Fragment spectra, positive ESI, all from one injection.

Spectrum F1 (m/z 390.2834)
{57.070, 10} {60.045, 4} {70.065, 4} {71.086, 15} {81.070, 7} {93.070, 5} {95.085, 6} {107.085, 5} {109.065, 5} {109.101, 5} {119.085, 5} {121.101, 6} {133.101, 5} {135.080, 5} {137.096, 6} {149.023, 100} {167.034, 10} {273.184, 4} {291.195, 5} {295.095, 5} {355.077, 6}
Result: C20H40NO6+; most likely C20H36O6 as [M+NH4]+. No structure assigned. RT 171 s.
Peaks:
  m/z 291.195 C18H27O3+ (C2H13NO3 lost)
  m/z 273.184 C18H25O2+
  m/z 167.034 C8H7O4+
  m/z 149.023 C8H5O3+
  m/z 137.096 C9H13O+
  m/z 135.080 C9H11O+
  m/z 133.101 C10H13+
  m/z 119.085 C9H11+
  m/z 109.101 C8H13+
  m/z 109.065 C7H9O+
  m/z 107.085 C8H11+
  m/z 95.085 C7H11+
  m/z 93.070 C7H9+
  m/z 81.070 C6H9+
  m/z 71.086 C5H11+
  m/z 57.070 C4H9+

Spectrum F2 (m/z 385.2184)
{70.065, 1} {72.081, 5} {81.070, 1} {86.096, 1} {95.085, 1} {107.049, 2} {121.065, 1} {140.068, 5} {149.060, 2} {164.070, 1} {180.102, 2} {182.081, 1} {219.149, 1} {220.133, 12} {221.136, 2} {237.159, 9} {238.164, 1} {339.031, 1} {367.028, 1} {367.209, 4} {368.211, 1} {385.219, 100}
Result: Ion formula C18H34NaO7+; adduct and structure open. This ion alone may not settle the call. RT 172 s.

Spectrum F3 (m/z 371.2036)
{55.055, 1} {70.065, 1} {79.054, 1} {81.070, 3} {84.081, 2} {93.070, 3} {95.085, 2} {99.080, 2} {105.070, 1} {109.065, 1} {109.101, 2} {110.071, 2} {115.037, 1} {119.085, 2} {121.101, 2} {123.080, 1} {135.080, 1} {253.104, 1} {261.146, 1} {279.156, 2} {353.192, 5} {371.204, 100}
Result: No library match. No confident formula. Neutral losses: H2O to 353.192. Fragments with one fitting formula: 119.085 C9H11+, 109.101 C8H13+, 105.070 C8H9+, 95.085 C7H11+, 93.070 C7H9+, 84.081 C5H10N+, 81.070 C6H9+, 79.054 C6H7+, 70.065 C4H8N+, 55.055 C4H7+. RT 172 s.

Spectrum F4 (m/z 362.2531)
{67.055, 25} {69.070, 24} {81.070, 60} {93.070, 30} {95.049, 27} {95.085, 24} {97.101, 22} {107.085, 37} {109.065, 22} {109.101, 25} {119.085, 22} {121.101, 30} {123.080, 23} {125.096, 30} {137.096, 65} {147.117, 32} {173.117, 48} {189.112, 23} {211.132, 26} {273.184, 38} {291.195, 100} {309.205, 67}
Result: [M+NH4]+ of C18H32O6; a weak lead is delta14-9-PhytoF, CCC(O)C=CC(O)C1CC(O)C(CCCCCCCC(=O)O)O1 or something close to it. RT 173 s.
Peaks:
  m/z 309.205 C18H29O4+ (2 H2O + NH3 lost)
  m/z 291.195 C18H27O3+ (H9NO3 lost)
  m/z 273.184 C18H25O2+ (H11NO4 lost)
  m/z 189.112 C9H17O4+
  m/z 173.117 C9H17O3+
  m/z 147.117 C11H15+
  m/z 137.096 C9H13O+
  m/z 125.096 C8H13O+
  m/z 123.080 C8H11O+
  m/z 119.085 C9H11+
  m/z 109.101 C8H13+
  m/z 109.065 C7H9O+
  m/z 107.085 C8H11+
  m/z 97.101 C7H13+
  m/z 95.085 C7H11+
  m/z 95.049 C6H7O+
  m/z 93.070 C7H9+
  m/z 81.070 C6H9+
  m/z 69.070 C5H9+
  m/z 67.055 C5H7+
Chance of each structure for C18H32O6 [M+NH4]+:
  delta14-10-PhytoF, CCC(O)C=CC1OC(C(O)CCCCCCCC(=O)O)CC1O, p=0.13
  delta14-9-PhytoF, CCC(O)C=CC(O)C1CC(O)C(CCCCCCCC(=O)O)O1, p=0.09
  delta10-13-PhytoF, CCC1OC(C(O)C=CC(O)CCCCCCCC(=O)O)CC1O, p=0.04
  FA 18:2+4O, CCC(O)C1CC(O)C(C=CC(O)CCCCCCCC(=O)O)O1, p=0.04
  none of these, p=0.70

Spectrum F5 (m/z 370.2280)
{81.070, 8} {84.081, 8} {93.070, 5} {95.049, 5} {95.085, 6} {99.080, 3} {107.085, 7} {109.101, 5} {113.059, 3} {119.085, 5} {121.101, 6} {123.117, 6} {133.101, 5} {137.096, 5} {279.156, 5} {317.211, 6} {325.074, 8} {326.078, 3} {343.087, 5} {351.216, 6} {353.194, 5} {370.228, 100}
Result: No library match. No confident formula. Fragments with one fitting formula: 133.101 C10H13+, 123.117 C9H15+, 119.085 C9H11+, 109.101 C8H13+, 107.085 C8H11+, 95.085 C7H11+, 93.070 C7H9+, 84.081 C5H10N+, 81.070 C6H9+. RT 174 s.

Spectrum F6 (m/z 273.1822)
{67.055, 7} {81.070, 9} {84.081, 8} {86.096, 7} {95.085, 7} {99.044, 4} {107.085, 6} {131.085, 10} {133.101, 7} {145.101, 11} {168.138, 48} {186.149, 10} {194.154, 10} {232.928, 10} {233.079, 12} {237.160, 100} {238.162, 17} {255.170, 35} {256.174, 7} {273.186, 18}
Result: Best ion formula, uncertain: C13H25N2O4+. RT 175 s.
Peaks:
  m/z 255.170 C13H23N2O3+ (H2O lost)
  m/z 237.160 C13H21N2O2+ (2 H2O lost)
  m/z 194.154 C12H20NO+ (CH5NO3 lost)
  m/z 186.149 C10H20NO2+ (C3H5NO2 lost)
  m/z 168.138 C10H18NO+
  m/z 145.101 C11H13+
  m/z 133.101 C10H13+
  m/z 131.085 C10H11+
  m/z 107.085 C8H11+
  m/z 99.044 C5H7O2+
  m/z 95.085 C7H11+
  m/z 86.096 C5H12N+
  m/z 84.081 C5H10N+
  m/z 81.070 C6H9+
  m/z 67.055 C5H7+

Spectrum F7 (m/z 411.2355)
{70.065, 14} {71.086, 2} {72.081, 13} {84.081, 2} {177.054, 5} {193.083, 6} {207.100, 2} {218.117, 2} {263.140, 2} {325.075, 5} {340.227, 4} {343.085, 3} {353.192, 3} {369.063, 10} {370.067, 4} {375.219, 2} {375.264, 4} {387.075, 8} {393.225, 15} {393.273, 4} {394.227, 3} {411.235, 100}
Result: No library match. Candidate ion formulas, none certain: C17H35N2O9+ (46% of fragment height). Neutral losses: H2O to 393.225. Fragments with one fitting formula: 84.081 C5H10N+, 72.081 C4H10N+, 71.086 C5H11+, 70.065 C4H8N+. RT 175 s.

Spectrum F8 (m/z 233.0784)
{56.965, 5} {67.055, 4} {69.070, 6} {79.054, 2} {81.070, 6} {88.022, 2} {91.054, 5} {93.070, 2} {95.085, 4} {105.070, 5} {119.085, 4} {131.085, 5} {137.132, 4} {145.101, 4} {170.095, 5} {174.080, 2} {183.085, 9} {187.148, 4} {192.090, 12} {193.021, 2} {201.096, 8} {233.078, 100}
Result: Ion formula C11H14NaO4+; adduct and structure open. A better scan would help confirm this. RT 175 s.

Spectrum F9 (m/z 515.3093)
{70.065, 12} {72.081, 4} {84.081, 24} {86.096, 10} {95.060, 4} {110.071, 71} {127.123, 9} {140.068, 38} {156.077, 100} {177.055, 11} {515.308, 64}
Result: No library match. No confident formula. Fragments with one fitting formula: 127.123 C7H15N2+, 86.096 C5H12N+, 84.081 C5H10N+, 70.065 C4H8N+. RT 175 s.

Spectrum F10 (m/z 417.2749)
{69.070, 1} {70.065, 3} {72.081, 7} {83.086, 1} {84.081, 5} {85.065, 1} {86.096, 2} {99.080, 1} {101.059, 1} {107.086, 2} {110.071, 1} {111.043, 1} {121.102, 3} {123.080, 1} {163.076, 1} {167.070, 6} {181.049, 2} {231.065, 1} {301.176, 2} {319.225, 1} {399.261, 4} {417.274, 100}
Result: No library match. Candidate ion formulas, none certain: C24H37N2O4+ (85% of fragment height). The first would be C24H36N2O4 as [M+H]+. If C24H37N2O4+: peaks explained: 319.225 C20H31O3+, 231.065 C13H11O4+, 181.049 C9H9O4+, 167.070 C9H11O3+, 163.076 C10H11O2+, 123.080 C8H11O+, 111.043 C6H7O2+, 107.086 C8H11+, 101.059 C5H9O2+, 99.080 C6H11O+, 86.096 C5H12N+, 85.065 C5H9O+, 84.081 C5H10N+, 83.086 C6H11+, 72.081 C4H10N+, 70.065 C4H8N+, 69.070 C5H9+. RT 176 s.

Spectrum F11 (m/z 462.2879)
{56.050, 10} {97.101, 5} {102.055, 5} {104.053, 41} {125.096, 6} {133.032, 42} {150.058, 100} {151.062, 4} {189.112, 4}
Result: Best ion formula, uncertain: C23H44NO6S+. RT 177 s.
Peaks:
  m/z 189.112 C9H17O4+
  m/z 150.058 C5H12NO2S+
  m/z 133.032 C5H9O2S+
  m/z 125.096 C8H13O+
  m/z 104.053 C4H10NS+
  m/z 102.055 C4H8NO2+
  m/z 97.101 C7H13+
  m/z 56.050 C3H6N+

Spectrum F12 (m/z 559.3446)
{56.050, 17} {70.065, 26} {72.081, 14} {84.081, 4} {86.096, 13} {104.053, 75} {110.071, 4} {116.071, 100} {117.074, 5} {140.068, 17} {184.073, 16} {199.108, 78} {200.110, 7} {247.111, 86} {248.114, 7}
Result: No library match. No confident formula. Fragments with one fitting formula: 116.071 C5H10NO2+, 86.096 C5H12N+, 72.081 C4H10N+, 70.065 C4H8N+, 56.050 C3H6N+. RT 177 s.

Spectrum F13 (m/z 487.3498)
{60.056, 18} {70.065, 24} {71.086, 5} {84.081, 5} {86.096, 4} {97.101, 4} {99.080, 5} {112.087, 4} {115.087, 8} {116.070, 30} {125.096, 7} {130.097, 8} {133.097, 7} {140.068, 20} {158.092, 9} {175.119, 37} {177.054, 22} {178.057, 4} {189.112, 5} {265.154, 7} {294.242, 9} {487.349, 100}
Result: Best ion formula, uncertain: C27H48N2NaO4+. This ion alone may not settle the call. RT 177 s.
Peaks:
  m/z 487.349 C27H48N2NaO4+ (precursor)
  m/z 265.154 C14H21N2O3+
  m/z 189.112 C9H17O4+
  m/z 177.054 C10H9O3+
  m/z 140.068 C5H11NNaO2+
  m/z 133.097 C5H13N2O2+
  m/z 125.096 C8H13O+
  m/z 116.070 C5H10NO2+
  m/z 115.087 C5H11N2O+
  m/z 99.080 C6H11O+
  m/z 97.101 C7H13+
  m/z 86.096 C5H12N+
  m/z 84.081 C5H10N+
  m/z 71.086 C5H11+
  m/z 70.065 C4H8N+

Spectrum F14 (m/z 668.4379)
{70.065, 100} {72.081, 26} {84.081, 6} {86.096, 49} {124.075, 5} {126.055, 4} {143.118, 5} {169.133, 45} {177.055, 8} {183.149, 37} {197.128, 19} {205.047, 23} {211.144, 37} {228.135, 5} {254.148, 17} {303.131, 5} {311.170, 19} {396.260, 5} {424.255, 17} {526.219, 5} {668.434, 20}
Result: [M+H]+ of C32H57N7O8; a weak lead is CCC(C)C(N)C(=O)N1CCCC1C(=O)NC(C(=O)NCC(=O)NC(CC(C)C)C(=O)NC(C(=O)NCC(=O)O)C(C)CC)C(C)C or something close to it. RT 177 s.
Peaks:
  m/z 668.434 C32H58N7O8+ (precursor)
  m/z 424.255 C20H34N5O5+
  m/z 228.135 C10H18N3O3+
  m/z 211.144 C11H19N2O2+
  m/z 205.047 C7H5N6O2+
  m/z 197.128 C10H17N2O2+
  m/z 183.149 C10H19N2O+
  m/z 177.055 C10H9O3+
  m/z 169.133 C9H17N2O+
  m/z 143.118 C7H15N2O+
  m/z 126.055 C6H8NO2+
  m/z 124.075 C7H10NO+
  m/z 86.096 C5H12N+
  m/z 84.081 C5H10N+
  m/z 72.081 C4H10N+
  m/z 70.065 C4H8N+

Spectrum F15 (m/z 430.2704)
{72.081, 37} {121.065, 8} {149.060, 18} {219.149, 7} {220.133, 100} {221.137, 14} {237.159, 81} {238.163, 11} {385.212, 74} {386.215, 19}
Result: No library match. Candidate ion formulas, none certain: C24H36N3O4+ (88% of fragment height). Neutral losses: C2H7N to 385.212. Fragments with one fitting formula: 72.081 C4H10N+. RT 177 s.

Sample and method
Organism: Mus musculus
MS platform: Q Exactive
Material: feces
Method: C18 UHPLC, Q Exactive, positive mode
Strain: C57BL/6N
Data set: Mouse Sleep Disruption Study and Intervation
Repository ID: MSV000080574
